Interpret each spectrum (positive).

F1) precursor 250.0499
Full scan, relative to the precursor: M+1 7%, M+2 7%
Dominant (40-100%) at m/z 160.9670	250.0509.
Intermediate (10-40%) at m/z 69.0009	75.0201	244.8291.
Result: Likely inorganic or metal-containing ion. Confidence 0.65. Elutes at 1126 s. Collision energy 35.

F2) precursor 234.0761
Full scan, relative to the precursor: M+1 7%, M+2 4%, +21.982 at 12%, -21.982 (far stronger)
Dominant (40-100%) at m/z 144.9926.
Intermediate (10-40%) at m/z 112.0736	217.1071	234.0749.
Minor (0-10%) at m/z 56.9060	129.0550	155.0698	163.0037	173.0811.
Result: [M+Na]+ of C7H17NO4S; best candidate, uncertain: C[N+](C)(CCO)CCCS(=O)(=O)[O-]. Likely class: Organic sulfonic acids and derivatives. Confidence 0.59. Elutes at 1133 s. Collision energy 35.
Peaks:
- 112.0736 C4H11NNaO+
- 129.0550 C6H9O3+
- 144.9926 C3H6NaO3S+ loss of C4H11NO
- 163.0037 C3H8NaO4S+ loss of C4H9N
- 234.0749 precursor
Possible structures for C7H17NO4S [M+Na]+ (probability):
- 59% C[N+](C)(CCO)CCCS(=O)(=O)[O-]
- 41% something else

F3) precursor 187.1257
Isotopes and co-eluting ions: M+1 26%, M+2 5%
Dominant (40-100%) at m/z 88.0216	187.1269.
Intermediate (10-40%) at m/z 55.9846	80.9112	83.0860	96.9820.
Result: Small ions: 83.0860 C6H11+. Formula: undetermined. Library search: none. Elutes at 1129 s. Collision energy 35.

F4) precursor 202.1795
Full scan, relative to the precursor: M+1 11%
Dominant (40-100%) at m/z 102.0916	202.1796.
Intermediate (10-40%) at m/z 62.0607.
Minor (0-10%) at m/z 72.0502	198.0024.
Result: Likely 4-Hydroxy-1-(2-hydroxyethyl)-2,2,6,6-tetramethylpiperidine, CC1(C)CC(O)CC(C)(C)N1CCO (C11H23NO2, [M+H]+). Confidence 0.77. Elutes at 1108 s. Collision energy 35.
Peaks:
- 62.0607 C2H8NO+
- 102.0916 C5H12NO+
- 202.1796 precursor
Possible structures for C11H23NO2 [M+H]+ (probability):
- 77% 4-Hydroxy-1-(2-hydroxyethyl)-2,2,6,6-tetramethylpiperidine, CC1(C)CC(O)CC(C)(C)N1CCO
- 23% something else

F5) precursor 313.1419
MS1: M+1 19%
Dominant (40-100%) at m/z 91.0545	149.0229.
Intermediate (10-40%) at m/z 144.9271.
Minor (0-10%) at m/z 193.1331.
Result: Likely Benzyl butyl phthalate, CCCCOC(=O)c1ccccc1C(=O)OCc1ccccc1 or a close isomer (C19H20O4, [M+H]+). Likely class: Benzene and substituted derivatives. Confidence 0.86. Elutes at 1118 s. Collision energy 35.
Peaks:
- 91.0545 C7H7+
- 149.0229 C8H5O3+
Possible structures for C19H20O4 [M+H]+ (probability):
- 86% Benzyl butyl phthalate, CCCCOC(=O)c1ccccc1C(=O)OCc1ccccc1
- 14% something else

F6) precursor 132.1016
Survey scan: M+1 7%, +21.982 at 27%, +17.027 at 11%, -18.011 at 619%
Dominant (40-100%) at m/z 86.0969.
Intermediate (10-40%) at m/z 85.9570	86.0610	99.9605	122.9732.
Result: Ion C6H14NO2+, likely [M+H]+ of C6H13NO2; structure open. Likely class: Carboxylic acids and derivatives. Confidence 0.82. Elutes at 1115 s. Collision energy 35.
Peaks:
- 86.0610 C4H8NO+ loss of C2H6O
- 86.0969 C5H12N+ loss of CH2O2
Possible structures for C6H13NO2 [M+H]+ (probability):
- 27% Leucine, CC(C)CC(N)C(=O)O
- 4% Isoleucine, CCC(C)C(N)C(=O)O
- 69% something else

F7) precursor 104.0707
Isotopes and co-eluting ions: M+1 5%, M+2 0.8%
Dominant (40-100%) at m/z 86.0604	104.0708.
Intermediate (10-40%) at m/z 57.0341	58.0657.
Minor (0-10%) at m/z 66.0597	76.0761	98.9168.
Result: [M+H]+ of C4H9NO2; best candidate, uncertain: 3-aminoisobutanoic acid, CC(CN)C(=O)O. Confidence 0.62. Elutes at 1144 s. Collision energy 35.
Peaks:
- 57.0341 C3H5O+ loss of CH5NO
- 58.0657 C3H8N+ loss of CH2O2
- 76.0761 C3H10NO+ loss of CO
- 86.0604 C4H8NO+ loss of H2O
- 104.0708 precursor
Possible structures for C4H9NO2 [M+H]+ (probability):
- 62% 3-aminoisobutanoic acid, CC(CN)C(=O)O
- 38% something else

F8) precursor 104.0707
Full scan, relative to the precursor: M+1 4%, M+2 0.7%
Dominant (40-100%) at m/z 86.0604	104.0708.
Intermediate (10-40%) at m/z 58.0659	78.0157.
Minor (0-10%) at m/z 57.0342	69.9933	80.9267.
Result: [M+H]+ of C4H9NO2; best candidate, uncertain: 3-aminoisobutanoic acid, CC(CN)C(=O)O. Confidence 0.62. Elutes at 1122 s. Collision energy 35.
Peaks:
- 57.0342 C3H5O+ loss of CH5NO
- 58.0659 C3H8N+ loss of CH2O2
- 86.0604 C4H8NO+ loss of H2O
- 104.0708 precursor
Possible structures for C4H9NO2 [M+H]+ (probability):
- 62% 3-aminoisobutanoic acid, CC(CN)C(=O)O
- 38% something else

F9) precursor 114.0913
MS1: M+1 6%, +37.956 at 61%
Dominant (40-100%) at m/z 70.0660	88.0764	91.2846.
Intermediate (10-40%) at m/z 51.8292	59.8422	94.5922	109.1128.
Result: Best ion formula, uncertain: C6H12NO+. Confidence 0.74. Elutes at 1147 s. Collision energy 35.
Peaks:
- 70.0660 C4H8N+ loss of C2H4O
- 88.0764 C4H10NO+ loss of C2H2
Possible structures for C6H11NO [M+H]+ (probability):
- 26% 2,4,5-trimethyl-2,5-dihydro-1,3-oxazole, CC1=NC(C)OC1C
- 74% something else

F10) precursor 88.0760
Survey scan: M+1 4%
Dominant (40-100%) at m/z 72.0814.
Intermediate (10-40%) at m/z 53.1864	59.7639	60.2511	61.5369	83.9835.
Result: Composition C4H10NO+; not identified further. Much of the strong signal is not assigned to this ion. Elutes at 1111 s. Collision energy 35.

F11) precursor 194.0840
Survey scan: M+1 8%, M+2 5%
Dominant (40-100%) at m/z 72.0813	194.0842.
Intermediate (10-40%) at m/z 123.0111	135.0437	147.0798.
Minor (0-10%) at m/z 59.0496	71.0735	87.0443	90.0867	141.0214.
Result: Best ion formula, uncertain: C7H16NO3S+. Confidence 0.77. Elutes at 1118 s. Collision energy 35.
Peaks:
- 59.0496 C3H7O+
- 72.0813 C4H10N+
- 87.0443 C4H7O2+
- 123.0111 C3H7O3S+ loss of C4H9N
- 194.0842 precursor

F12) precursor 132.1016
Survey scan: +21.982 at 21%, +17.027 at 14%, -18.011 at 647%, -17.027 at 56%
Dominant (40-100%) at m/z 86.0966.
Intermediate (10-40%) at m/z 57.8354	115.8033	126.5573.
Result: Ion C6H14NO2+, likely [M+H]+ of C6H13NO2; structure open. Likely class: Carboxylic acids and derivatives. A better scan would help confirm this. Confidence 0.76. Elutes at 1140 s. Collision energy 35.
Peaks:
- 86.0966 C5H12N+ loss of CH2O2
Possible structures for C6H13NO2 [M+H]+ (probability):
- 25% Isoleucine, CCC(C)C(N)C(=O)O
- 6% Leucine, CC(C)CC(N)C(=O)O
- 69% something else

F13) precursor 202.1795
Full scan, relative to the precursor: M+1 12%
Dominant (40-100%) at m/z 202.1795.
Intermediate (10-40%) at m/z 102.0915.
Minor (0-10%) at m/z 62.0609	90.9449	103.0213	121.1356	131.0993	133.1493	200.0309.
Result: Likely 4-Hydroxy-1-(2-hydroxyethyl)-2,2,6,6-tetramethylpiperidine, CC1(C)CC(O)CC(C)(C)N1CCO (C11H23NO2, [M+H]+). Confidence 0.73. Elutes at 1136 s. Collision energy 35.
Peaks:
- 62.0609 C2H8NO+
- 102.0915 C5H12NO+
- 202.1795 precursor
Possible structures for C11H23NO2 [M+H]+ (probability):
- 73% 4-Hydroxy-1-(2-hydroxyethyl)-2,2,6,6-tetramethylpiperidine, CC1(C)CC(O)CC(C)(C)N1CCO
- 27% something else

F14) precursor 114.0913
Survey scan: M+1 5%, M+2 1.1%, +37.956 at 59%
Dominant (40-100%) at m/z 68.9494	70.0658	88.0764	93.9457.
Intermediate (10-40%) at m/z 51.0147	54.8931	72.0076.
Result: Best ion formula, uncertain: C6H12NO+. Much of the strong signal is not assigned to this ion. Elutes at 1125 s. Collision energy 35.

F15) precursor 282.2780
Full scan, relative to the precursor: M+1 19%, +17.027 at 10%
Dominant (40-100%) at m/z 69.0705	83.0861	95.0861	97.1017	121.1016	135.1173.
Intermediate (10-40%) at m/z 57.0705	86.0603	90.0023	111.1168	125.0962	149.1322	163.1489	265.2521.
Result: Ion C18H36NO+, likely [M+H]+ of C18H35NO; structure open. Likely class: Fatty Acyls. Confidence 0.71. Elutes at 1126 s. Collision energy 35.
Peaks:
- 57.0705 C4H9+
- 69.0705 C5H9+
- 83.0861 C6H11+
- 86.0603 C4H8NO+
- 95.0861 C7H11+
- 97.1017 C7H13+
- 111.1168 C8H15+
- 121.1016 C9H13+
- 125.0962 C8H13O+
- 135.1173 C10H15+
- 149.1322 C11H17+
- 265.2521 C18H33O+ loss of NH3

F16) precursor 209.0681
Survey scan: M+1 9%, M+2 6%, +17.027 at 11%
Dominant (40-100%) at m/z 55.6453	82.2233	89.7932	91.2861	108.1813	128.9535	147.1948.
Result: Composition C8H14KN2O2+; not identified further. Another ion of the same compound would help confirm this. Much of the strong signal is not assigned to this ion. Elutes at 1108 s. Collision energy 35.

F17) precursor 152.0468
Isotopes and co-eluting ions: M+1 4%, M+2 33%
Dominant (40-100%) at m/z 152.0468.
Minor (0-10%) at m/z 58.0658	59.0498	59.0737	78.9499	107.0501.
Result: Best ion formula, uncertain: C6H11KNO+. Another ion of the same compound would help confirm this. Confidence 0.85. Elutes at 1129 s. Collision energy 35.
Peaks:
- 58.0658 C3H8N+ loss of C3H3KO
- 59.0498 C3H7O+ loss of C3H4KN
- 152.0468 precursor

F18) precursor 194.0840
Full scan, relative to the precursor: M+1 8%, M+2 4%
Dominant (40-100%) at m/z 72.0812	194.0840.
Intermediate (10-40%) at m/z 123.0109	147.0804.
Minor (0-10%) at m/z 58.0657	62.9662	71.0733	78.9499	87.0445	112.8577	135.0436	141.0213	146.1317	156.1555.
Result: Best ion formula, uncertain: C7H16NO3S+. Confidence 0.77. Elutes at 1144 s. Collision energy 35.
Peaks:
- 58.0657 C3H8N+
- 72.0812 C4H10N+
- 87.0445 C4H7O2+
- 123.0109 C3H7O3S+ loss of C4H9N
- 194.0840 precursor

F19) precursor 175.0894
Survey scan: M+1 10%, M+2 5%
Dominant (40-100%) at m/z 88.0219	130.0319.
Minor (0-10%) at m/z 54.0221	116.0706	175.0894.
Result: [M+H]+ of C7H14N2OS; best candidate, uncertain: N,N-dimethylmorpholine-4-carbothioamide, CN(C)C(=S)N1CCOCC1. Confidence 0.59. Elutes at 1129 s. Collision energy 35.
Peaks:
- 88.0219 C3H6NS+ loss of C4H9NO
- 130.0319 C5H8NOS+ loss of C2H7N
- 175.0894 precursor
Possible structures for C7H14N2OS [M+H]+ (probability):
- 59% N,N-dimethylmorpholine-4-carbothioamide, CN(C)C(=S)N1CCOCC1
- 41% something else

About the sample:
Organism: Mus musculus
Acquired on: Thermo Q Exactive Orbitrap
Preparation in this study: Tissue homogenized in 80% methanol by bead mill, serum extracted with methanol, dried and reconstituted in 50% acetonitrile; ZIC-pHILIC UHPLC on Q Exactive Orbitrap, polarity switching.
This injection: treatment: 13C-glucose infusion of dam for 3 hours; genotype: wild type dam; time: embryonic day 10; health: normal pregnancy (euglycemic); material: maternal serum
Title: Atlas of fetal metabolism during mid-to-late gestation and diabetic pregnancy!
